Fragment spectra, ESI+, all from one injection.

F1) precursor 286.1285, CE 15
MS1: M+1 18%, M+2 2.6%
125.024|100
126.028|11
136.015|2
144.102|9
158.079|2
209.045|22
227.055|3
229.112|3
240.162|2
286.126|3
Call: Ion formula probably C13H20NO6+. (p = 0.81). Observed at 1.6 min.
Peak formulas, by exact mass: 125.024 = C6H5O3+; 144.102 = C7H14NO2+; 209.045 = C10H9O5+ (C3H11NO lost); 286.126 = C13H20NO6+ (precursor)

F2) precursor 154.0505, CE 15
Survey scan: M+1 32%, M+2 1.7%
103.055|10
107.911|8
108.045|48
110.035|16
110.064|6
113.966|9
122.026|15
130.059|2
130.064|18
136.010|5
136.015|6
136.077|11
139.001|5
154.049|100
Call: Neutral losses: CH2O2 to 108.045. Fragments with one fitting formula: 103.055 C8H7+. Observed at 1.6 min.

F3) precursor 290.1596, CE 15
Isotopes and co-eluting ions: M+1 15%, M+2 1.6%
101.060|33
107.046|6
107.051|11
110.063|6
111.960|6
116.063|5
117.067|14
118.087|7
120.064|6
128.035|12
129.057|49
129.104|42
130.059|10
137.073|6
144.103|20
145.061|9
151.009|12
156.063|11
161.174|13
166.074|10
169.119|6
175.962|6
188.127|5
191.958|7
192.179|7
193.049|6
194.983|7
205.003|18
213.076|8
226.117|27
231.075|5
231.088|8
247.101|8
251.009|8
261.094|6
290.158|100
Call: Ion formula probably C13H24NO6+. This scan alone may not settle the call. Observed at 1.7 min.

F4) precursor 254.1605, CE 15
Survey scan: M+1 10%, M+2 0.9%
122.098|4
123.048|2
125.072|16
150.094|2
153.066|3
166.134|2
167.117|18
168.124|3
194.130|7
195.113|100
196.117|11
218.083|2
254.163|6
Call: Tentatively Verpacamide A, NC(N)=NCCCC1NC(=O)C2CCCN2C1=O or a related isomer (C11H19N5O2, [M+H]+). Likely class: Carboxylic acids and derivatives. (p = 0.66). Observed at 1.7 min.
Structure candidates for C11H19N5O2 [M+H]+, most likely first: Verpacamide A, NC(N)=NCCCC1NC(=O)C2CCCN2C1=O 66%; something else 34%
Peak formulas, by exact mass: 122.098 = C8H12N+; 125.072 = C6H9N2O+; 167.117 = C9H15N2O+ (C2H5N3O lost); 194.130 = C10H16N3O+ (CH4N2O lost); 195.113 = C10H15N2O2+ (CH5N3 lost); 254.163 = C11H20N5O2+ (precursor)

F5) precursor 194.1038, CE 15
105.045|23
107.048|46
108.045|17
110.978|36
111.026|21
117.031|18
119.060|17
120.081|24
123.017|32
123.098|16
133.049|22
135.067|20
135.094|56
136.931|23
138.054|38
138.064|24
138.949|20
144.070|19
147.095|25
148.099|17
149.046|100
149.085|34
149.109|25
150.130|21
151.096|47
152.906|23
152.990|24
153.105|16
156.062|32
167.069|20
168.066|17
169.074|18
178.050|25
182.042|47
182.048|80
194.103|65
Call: Neutral losses: C2H7N to 149.046, CH2O2 to 148.099. Fragments with one fitting formula: 120.081 C8H10N+. Often a marker: 120.081 (phenylalanine immonium); isomers are possible. Observed at 1.7 min.

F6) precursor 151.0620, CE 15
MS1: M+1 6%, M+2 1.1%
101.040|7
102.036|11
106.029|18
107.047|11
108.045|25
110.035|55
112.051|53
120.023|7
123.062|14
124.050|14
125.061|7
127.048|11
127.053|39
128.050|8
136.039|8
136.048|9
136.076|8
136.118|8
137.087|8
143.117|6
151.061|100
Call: Composition C6H7N4O+; not identified further. This scan alone may not settle the call. Observed at 1.8 min.

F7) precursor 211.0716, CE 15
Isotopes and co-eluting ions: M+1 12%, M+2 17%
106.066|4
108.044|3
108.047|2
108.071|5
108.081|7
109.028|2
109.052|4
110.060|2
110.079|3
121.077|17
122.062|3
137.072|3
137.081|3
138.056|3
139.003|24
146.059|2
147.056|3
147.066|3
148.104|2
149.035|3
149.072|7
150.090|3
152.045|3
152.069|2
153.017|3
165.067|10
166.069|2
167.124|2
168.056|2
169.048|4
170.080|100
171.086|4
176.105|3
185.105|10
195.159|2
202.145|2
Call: Composition C9H11N2O4+; not identified further. This scan alone may not settle the call. Much of the strong signal is not assigned to this ion. Observed at 1.8 min.

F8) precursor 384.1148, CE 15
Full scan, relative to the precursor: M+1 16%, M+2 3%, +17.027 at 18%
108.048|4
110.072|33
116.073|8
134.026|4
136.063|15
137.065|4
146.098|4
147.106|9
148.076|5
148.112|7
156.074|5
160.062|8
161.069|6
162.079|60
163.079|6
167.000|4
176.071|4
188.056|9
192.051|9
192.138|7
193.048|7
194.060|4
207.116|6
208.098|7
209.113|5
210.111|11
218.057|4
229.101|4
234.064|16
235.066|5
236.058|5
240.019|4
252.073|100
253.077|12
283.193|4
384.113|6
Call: [M+H]+ of C14H17N5O8, probably S-N6-succinyladenosine, O=C(O)CC(Nc1ncnc2c1ncn2C1OC(CO)C(O)C1O)C(=O)O. (p = 0.75). Observed at 1.8 min.
Structure candidates for C14H17N5O8 [M+H]+, most likely first: S-N6-succinyladenosine, O=C(O)CC(Nc1ncnc2c1ncn2C1OC(CO)C(O)C1O)C(=O)O 75%; something else 25%
Peak formulas, by exact mass: 110.072 = C5H8N3+; 148.076 = C9H10NO+; 148.112 = C10H14N+; 192.138 = C12H18NO+; 208.098 = C11H14NO3+; 218.057 = C10H8N3O3+; 252.073 = C9H10N5O4+ from *n1cnc2c(NC(CC(=O)O)C(=O)O)ncnc21; 384.113 = C14H18N5O8+ (precursor)

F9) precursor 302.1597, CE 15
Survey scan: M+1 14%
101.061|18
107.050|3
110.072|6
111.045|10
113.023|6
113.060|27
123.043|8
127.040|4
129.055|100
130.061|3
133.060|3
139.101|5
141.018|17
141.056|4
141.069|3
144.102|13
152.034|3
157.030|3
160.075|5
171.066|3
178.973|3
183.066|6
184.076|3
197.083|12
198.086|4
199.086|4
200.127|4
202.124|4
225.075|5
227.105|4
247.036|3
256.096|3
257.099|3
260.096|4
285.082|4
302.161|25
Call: Ion formula probably C14H24NO6+. (p = 0.60). Observed at 1.8 min.
Peak formulas, by exact mass: 111.045 = C6H7O2+; 113.023 = C5H5O3+; 113.060 = C6H9O2+; 123.043 = C7H7O2+; 127.040 = C6H7O3+; 129.055 = C6H9O3+; 141.018 = C6H5O4+; 144.102 = C7H14NO2+; 160.075 = C10H10NO+; 183.066 = C9H11O4+; 197.083 = C10H13O4+; 225.075 = C11H13O5+ (C3H11NO lost); 302.161 = C14H24NO6+ (precursor)

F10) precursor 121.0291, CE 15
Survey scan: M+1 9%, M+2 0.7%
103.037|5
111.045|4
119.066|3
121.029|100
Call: Composition C7H5O2+; not identified further. Possibly formed in the source. Observed at 1.9 min.

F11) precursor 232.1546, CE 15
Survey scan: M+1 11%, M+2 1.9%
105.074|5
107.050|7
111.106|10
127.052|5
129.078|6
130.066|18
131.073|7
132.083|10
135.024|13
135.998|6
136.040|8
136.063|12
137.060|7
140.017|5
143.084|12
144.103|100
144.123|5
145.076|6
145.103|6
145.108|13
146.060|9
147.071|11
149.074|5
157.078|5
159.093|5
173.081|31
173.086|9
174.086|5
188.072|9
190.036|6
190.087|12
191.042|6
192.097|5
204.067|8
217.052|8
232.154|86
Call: Ion formula probably C11H22NO4+. (p = 0.87). Observed at 1.9 min.
Peak formulas, by exact mass: 107.050 = C7H7O+; 130.066 = C9H8N+; 137.060 = C8H9O2+ (C3H13NO2 lost); 143.084 = C11H11+ (H11NO4 lost); 144.103 = C7H14NO2+ (C4H8O2 lost); 173.081 = C8H13O4+ (C3H9N lost); 232.154 = C11H22NO4+ (precursor)

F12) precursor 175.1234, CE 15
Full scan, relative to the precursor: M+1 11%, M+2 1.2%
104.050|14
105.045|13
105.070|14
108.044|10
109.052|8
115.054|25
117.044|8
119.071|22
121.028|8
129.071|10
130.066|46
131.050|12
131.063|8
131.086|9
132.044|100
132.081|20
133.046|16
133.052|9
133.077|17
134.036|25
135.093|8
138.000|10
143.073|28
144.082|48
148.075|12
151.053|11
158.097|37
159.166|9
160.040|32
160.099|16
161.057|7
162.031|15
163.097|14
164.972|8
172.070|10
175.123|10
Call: Ion formula probably C11H15N2+. (p = 0.87). Observed at 1.9 min.
Structure candidates for C11H14N2 [M+H]+, most likely first: CC(N)Cc1c[nH]c2ccccc12 10%; 1-Methyltryptamine, Cn1cc(CCN)c2ccccc21 7%; 7-Methyltryptamine, Cc1cccc2c(CCN)c[nH]c12 3%; something else 80%
Peak formulas, by exact mass: 104.050 = C7H6N+ (C4H9N lost); 105.045 = C6H5N2+ (C5H10 lost); 105.070 = C8H9+ (C3H6N2 lost); 115.054 = C9H7+ (C2H8N2 lost); 117.044 = C7H5N2+ (C4H10 lost); 129.071 = C10H9+ (CH6N2 lost); 130.066 = C9H8N+ (C2H7N lost); 131.086 = C10H11+ (CH4N2 lost); 132.081 = C9H10N+ (C2H5N lost); 133.077 = C8H9N2+ (C3H6 lost); 144.082 = C10H10N+ (CH5N lost); 158.097 = C11H12N+ (NH3 lost); 175.123 = C11H15N2+ (precursor)

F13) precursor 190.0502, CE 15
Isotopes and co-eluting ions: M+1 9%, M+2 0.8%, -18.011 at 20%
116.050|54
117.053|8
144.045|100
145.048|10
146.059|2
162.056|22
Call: [M+H]+ of C10H7NO3, probably Kynurenic acid, O=C(O)c1cc(=O)c2ccccc2[nH]1. This scan alone may not settle the call. (p = 0.83). Observed at 2.1 min.
Structure candidates for C10H7NO3 [M+H]+, most likely first: Kynurenic acid, O=C(O)c1cc(=O)c2ccccc2[nH]1 83%; something else 17%
Peak formulas, by exact mass: 116.050 = C8H6N+ (C2H2O3 lost); 144.045 = C9H6NO+ (CH2O2 lost); 162.056 = C9H8NO2+ (CO lost)

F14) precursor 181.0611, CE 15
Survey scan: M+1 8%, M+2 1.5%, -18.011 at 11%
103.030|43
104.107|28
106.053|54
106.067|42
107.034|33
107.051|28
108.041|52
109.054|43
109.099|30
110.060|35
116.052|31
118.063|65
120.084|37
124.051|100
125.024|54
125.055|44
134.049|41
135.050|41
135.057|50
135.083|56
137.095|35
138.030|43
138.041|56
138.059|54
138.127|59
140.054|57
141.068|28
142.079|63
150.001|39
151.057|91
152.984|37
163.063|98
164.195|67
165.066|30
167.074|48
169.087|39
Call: Ion formula probably C8H9N2O3+. Much of the strong signal is not assigned to this ion. Observed at 2.1 min.

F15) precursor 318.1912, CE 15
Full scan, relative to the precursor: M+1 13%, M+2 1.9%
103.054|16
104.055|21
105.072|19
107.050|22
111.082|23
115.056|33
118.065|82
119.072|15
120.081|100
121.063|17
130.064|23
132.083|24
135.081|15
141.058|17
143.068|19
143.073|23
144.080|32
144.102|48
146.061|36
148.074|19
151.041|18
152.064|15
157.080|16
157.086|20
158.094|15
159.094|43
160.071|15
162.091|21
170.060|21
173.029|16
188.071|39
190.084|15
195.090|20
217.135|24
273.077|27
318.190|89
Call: Likely the lipid CAR 8:1;O2 (C15H27NO6, [M+H]+). This scan alone may not settle the call. (p = 0.73). Observed at 2.2 min.
Peak formulas, by exact mass: 103.054 = C8H7+; 107.050 = C7H7O+; 118.065 = C8H8N+; 119.072 = C5H11O3+; 120.081 = C8H10N+; 130.064 = C9H8N+; 135.081 = C9H11O+; 144.080 = C10H10N+; 144.102 = C7H14NO2+; 146.061 = C9H8NO+; 148.074 = C9H10NO+; 157.086 = C8H13O3+; 162.091 = C10H12NO+; 170.060 = C11H8NO+; 318.190 = C15H28NO6+ (precursor)

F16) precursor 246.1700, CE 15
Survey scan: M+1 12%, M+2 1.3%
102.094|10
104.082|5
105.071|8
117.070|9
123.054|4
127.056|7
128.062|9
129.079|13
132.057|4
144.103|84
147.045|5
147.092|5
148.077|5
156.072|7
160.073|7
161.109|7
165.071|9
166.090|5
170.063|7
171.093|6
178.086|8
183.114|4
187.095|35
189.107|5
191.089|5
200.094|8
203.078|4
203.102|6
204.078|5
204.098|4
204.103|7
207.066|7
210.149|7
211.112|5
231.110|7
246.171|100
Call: Ion formula probably C12H24NO4+. (p = 0.60). Observed at 2.2 min.
Peak formulas, by exact mass: 105.071 = C8H9+; 117.070 = C9H9+; 144.103 = C7H14NO2+; 148.077 = C9H10NO+ (C3H14O3 lost); 187.095 = C9H15O4+ (C3H9N lost); 210.149 = C12H20NO2+ (2 H2O lost); 246.171 = C12H24NO4+ (precursor)

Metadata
MS platform: Waters SYNAPT G2-S
